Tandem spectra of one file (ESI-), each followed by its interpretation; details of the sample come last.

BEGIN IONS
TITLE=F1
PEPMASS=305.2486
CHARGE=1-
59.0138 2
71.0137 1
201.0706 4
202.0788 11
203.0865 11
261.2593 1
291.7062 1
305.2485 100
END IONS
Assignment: Composition C20H33O2-; not identified further. tR 30 s. CE 40.

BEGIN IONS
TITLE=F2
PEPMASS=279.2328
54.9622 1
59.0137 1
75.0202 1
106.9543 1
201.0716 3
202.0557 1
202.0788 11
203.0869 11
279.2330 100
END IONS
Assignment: Best ion formula, uncertain: C18H31O2-. tR 31 s. CE 40.

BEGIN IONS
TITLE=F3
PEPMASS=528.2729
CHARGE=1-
59.0139 9 C2H3O2-
78.9592 29 O3P-
140.0121 15 C2H7NO4P-
196.0382 8 C5H11NO5P-
201.0715 11
202.0788 30
203.0871 27
242.0447 7 C6H13NO7P-
259.2438 6 C19H31-
303.2334 100 C20H31O2-
331.2646 37 C22H35O2-
454.2848 4
END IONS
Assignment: Best ion formula, uncertain: C26H43NO8P-. tR 31 s. CE 40.
Structure candidates for C26H44NO8P [M-H]-, most likely first: CCCCCC=CCC=CCC=CCC=CCCCC(=O)OC(COC=O)COP(=O)(O)OCCN (in silico): 13%; CCCCCC=CCC=CCC=CCC=CCCCC(=O)OCC(COP(=O)(O)OCCN)OC=O (in silico): 3%; none of these: 84%

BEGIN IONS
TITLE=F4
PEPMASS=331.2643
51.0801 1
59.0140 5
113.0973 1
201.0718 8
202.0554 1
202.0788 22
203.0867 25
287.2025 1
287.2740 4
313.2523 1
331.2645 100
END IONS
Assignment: Composition C22H35O2-; not identified further. tR 32 s. CE 40.

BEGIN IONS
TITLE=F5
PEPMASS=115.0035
71.0141 100 C3H3O2-
105.0884 48
115.0037 90 precursor
END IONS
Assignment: C4H3O4-; most likely C4H4O4 as [M-H]-. No structure assigned. This scan alone may not settle the call. tR 35 s. CE 10.
Structure candidates for C4H4O4 [M-H]-, most likely first: Fumaric acid, O=C(O)C=CC(=O)O: 17%; 3-hydroxy-4-oxobut-2-enoic acid, O=CC(O)=CC(=O)O: 5%; O=CC=C(O)C(=O)O (in silico): 5%; none of these: 73%

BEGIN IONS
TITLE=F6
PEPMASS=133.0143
71.0140 52 C3H3O2-
115.0042 100 C4H3O4-
133.0154 40 precursor
END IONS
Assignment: Likely Malic acid, O=C(O)CC(O)C(=O)O (C4H6O5, [M-H]-). tR 36 s. CE 40.
Structure candidates for C4H6O5 [M-H]-, most likely first: Malic acid, O=C(O)CC(O)C(=O)O: 82%; 2,3-dihydroxy-4-oxobutanoic acid, O=CC(O)C(O)C(=O)O: 3%; none of these: 15%

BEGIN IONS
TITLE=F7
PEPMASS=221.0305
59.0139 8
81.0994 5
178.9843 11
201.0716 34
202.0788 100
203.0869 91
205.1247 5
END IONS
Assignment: Best ion formula, uncertain: C7H9O8-. This ion alone may not settle the call. Much of the strong signal is not assigned to this ion. tR 36 s. CE 50.

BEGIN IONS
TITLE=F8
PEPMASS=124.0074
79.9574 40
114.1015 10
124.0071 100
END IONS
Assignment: C2H6NO3S-; most likely C2H7NO3S as [M-H]-. No structure assigned. This scan alone may not settle the call. tR 36 s. CE 30.
Structure candidates for C2H7NO3S [M-H]-, most likely first: Taurine, NCCS(=O)(=O)O: 44%; dimethylsulfamic acid, CN(C)S(=O)(=O)O: 4%; none of these: 52%

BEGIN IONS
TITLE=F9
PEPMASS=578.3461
59.0139 21 C2H3O2-
78.9592 28 O3P-
152.9961 20 C3H6O5P-
201.0715 11
202.0788 27
203.0875 24
224.0695 7 C7H15NO5P-
242.0804 3
279.2333 100 C18H31O2-
283.2639 4
491.3102 8
504.3105 58 C25H47NO7P-
END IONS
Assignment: Likely the lipid LPC 18:2 (C26H50NO7P, [M+CH3COO]-). tR 37 s. CE 40.

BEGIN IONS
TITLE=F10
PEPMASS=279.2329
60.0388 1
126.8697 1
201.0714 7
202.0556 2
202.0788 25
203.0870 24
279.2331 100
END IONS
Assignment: Best ion formula, uncertain: C18H31O2-. tR 37 s. CE 40.

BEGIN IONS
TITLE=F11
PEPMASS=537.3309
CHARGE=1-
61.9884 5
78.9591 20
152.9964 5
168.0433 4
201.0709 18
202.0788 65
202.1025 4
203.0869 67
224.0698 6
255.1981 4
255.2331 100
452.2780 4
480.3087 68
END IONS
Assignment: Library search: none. Tentative formulas, best first: C25H50N2O8P- (86% of fragment height). tR 37 s. CE 40.

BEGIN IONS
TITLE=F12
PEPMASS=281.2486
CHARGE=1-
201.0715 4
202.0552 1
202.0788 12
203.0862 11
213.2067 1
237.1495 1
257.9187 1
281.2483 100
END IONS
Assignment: Composition C18H33O2-; not identified further. May be an in-source fragment. tR 38 s. CE 40.

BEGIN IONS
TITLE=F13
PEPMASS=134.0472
66.0098 1
107.0364 1 C4H3N4-
134.0473 100 precursor
END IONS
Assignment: Composition C5H4N5-; not identified further. This scan alone may not settle the call. tR 38 s. CE 10.

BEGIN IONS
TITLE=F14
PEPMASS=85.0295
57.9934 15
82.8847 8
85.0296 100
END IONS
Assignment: Composition C4H5O2-; not identified further. This scan alone may not settle the call. The spectrum may be mixed. tR 38 s. CE 10.

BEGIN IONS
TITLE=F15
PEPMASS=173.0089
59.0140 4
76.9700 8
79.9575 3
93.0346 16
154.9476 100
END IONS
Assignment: Best ion formula, uncertain: C6H5O6-. This ion alone may not settle the call. Much of the strong signal is not assigned to this ion. tR 38 s. CE 40.

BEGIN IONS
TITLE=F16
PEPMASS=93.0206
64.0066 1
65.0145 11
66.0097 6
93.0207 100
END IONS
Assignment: C3HN4-; most likely C3H2N4 as [M-H]-. No structure assigned. tR 39 s. CE 40.

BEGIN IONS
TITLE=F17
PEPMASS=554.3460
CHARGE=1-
61.9884 100
201.0704 6
202.0788 20
203.0871 20
255.2325 4 C16H31O2-
256.2368 4
483.3180 5
END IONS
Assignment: Best ion formula, uncertain: C26H53NO9P-. tR 40 s. CE 40.

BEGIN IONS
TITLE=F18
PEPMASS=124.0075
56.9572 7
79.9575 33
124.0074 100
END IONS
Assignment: C2H6NO3S-; most likely C2H7NO3S as [M-H]-. No structure assigned. This scan alone may not settle the call. tR 42 s. CE 30.
Structure candidates for C2H7NO3S [M-H]-, most likely first: Taurine, NCCS(=O)(=O)O: 39%; N-hydroxyethanesulfonimidic acid, CCS(=O)(O)=NO: 3%; dimethylsulfamic acid, CN(C)S(=O)(=O)O: 3%; none of these: 55%

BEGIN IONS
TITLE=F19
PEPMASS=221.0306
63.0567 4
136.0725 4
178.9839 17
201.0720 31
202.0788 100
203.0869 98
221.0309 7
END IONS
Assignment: Best ion formula, uncertain: C7H9O8-. This ion alone may not settle the call. Much of the strong signal is not assigned to this ion. The spectrum may be mixed. tR 42 s. CE 50.

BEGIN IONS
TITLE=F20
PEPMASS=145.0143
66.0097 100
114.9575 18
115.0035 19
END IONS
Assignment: Best ion formula, uncertain: C5H5O5-. tR 43 s. CE 40.

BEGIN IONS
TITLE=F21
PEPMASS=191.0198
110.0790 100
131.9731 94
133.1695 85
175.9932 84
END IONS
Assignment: Best ion formula, uncertain: C6H7O7-. Much of the strong signal is not assigned to this ion. tR 43 s. CE 30.

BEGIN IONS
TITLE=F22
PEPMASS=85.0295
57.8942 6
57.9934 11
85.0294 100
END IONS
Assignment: Composition C4H5O2-; not identified further. This scan alone may not settle the call. The spectrum may be mixed. tR 43 s. CE 10.

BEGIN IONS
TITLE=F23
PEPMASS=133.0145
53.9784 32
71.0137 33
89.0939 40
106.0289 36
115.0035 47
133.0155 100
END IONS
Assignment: Tentatively Malic acid, O=C(O)CC(O)C(=O)O or a related isomer (C4H6O5, [M-H]-). tR 44 s. CE 40.

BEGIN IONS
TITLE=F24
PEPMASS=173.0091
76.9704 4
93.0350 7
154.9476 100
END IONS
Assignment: Composition C6H5O6-; not identified further. This ion alone may not settle the call. Much of the strong signal is not assigned to this ion. The spectrum may be mixed. tR 44 s. CE 40.

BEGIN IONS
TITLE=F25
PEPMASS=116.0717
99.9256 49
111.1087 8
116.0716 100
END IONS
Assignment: Best ion formula, uncertain: C5H10NO2-. This scan alone may not settle the call. tR 44 s. CE 30.

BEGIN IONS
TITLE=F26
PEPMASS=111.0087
55.0188 51 C3H3O-
83.0142 65 C4H3O2-
101.9852 26
111.0091 100 precursor
END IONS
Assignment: C5H3O3-; most likely C5H4O3 as [M-H]-. No structure assigned. tR 44 s. CE 30.
Structure candidates for C5H4O3 [M-H]-, most likely first: 3-hydroxy-2H-pyran-2-one, O=c1occcc1O: 33%; 3-Hydroxy-4H-pyran-4-one, O=c1ccocc1O: 3%; none of these: 64%

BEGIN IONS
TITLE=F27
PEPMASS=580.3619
59.0139 24 C2H3O2-
78.9591 21 O3P-
152.9963 14 C3H6O5P-
201.0713 7
202.0788 21
203.0873 18
224.0700 8 C7H15NO5P-
281.2489 100 C18H33O2-
493.3269 3
506.3252 70 C25H49NO7P-
END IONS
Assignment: Tentatively the lipid LPC 18:1 (C26H52NO7P, [M+CH3COO]-). tR 45 s. CE 40.

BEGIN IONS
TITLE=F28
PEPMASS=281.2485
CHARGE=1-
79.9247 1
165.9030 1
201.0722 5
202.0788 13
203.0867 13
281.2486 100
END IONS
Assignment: Composition C18H33O2-; not identified further. May be an in-source fragment. tR 45 s. CE 40.

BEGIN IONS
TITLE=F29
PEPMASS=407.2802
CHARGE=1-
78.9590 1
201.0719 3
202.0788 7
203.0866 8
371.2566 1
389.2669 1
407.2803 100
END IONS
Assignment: [M-H]- of C24H40O5; probably Muricholic acid, CC(CCC(=O)O)C1CCC2C3C(O)C(O)C4CC(O)CCC4(C)C3CCC12C or a near isomer. tR 45 s. CE 40.

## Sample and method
Acquired on: Thermo Orbitrap Exploris 120
Sample: run type: pooled QC; material: Colon; chromatography: HILIC; Premier ZHILIC column (2.1 × 100 mm, 1.7 μm)
Data set: In Vivo Metabolic Flux Analysis of Glycolysis and the Pentose Phosphate Pathway Using U-¹³C-Glucose Stable Isotope Tracing
Repository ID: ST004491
